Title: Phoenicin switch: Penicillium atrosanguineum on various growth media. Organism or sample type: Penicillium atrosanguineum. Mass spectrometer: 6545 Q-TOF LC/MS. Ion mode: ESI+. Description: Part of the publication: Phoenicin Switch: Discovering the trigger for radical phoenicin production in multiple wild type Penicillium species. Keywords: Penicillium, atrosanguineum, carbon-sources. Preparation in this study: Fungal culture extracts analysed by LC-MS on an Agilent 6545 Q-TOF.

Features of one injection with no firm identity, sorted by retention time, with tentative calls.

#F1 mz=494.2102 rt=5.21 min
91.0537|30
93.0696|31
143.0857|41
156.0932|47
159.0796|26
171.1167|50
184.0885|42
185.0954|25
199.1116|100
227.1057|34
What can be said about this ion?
Fragments with one fitting formula: 171.1167 C13H15+, 143.0857 C11H11+, 93.0696 C7H9+, 91.0537 C7H7+. Often a marker: 91.0537 (benzyl or tropylium); isomers are possible.

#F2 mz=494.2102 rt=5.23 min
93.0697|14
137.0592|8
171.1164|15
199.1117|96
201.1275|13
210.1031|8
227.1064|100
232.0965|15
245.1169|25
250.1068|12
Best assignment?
Fragments with one fitting formula: 171.1164 C13H15+, 93.0697 C7H9+.

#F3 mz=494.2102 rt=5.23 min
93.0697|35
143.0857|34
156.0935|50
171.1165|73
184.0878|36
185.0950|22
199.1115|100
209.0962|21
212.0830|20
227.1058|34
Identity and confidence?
Fragments with one fitting formula: 171.1165 C13H15+, 143.0857 C11H11+, 93.0697 C7H9+.

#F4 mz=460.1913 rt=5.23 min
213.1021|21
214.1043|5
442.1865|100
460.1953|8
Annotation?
Best ion formula, uncertain: C25H24N5O4+. What was isolated is the M+2 isotope of that ion.

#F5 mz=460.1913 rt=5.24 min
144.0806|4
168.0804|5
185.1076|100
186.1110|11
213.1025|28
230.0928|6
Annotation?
Candidate ion formulas, none certain: C19H30N3O10+ (90% of fragment height).

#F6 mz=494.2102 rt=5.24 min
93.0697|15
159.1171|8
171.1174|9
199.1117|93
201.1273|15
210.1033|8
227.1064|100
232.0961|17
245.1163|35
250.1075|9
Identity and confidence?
Fragments with one fitting formula: 171.1174 C13H15+, 159.1171 C12H15+, 93.0697 C7H9+.

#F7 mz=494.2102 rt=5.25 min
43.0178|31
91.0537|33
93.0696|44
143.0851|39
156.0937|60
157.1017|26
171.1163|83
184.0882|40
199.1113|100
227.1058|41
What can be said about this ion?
Fragments with one fitting formula: 171.1163 C13H15+, 157.1017 C12H13+, 143.0851 C11H11+, 93.0696 C7H9+, 91.0537 C7H7+, 43.0178 C2H3O+. Often a marker: 91.0537 (benzyl or tropylium); isomers are possible.

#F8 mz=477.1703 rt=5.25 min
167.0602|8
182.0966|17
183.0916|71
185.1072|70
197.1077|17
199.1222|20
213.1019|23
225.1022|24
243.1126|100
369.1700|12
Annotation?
Candidate ion formulas, none certain: C19H29N2O12+ (93% of fragment height).
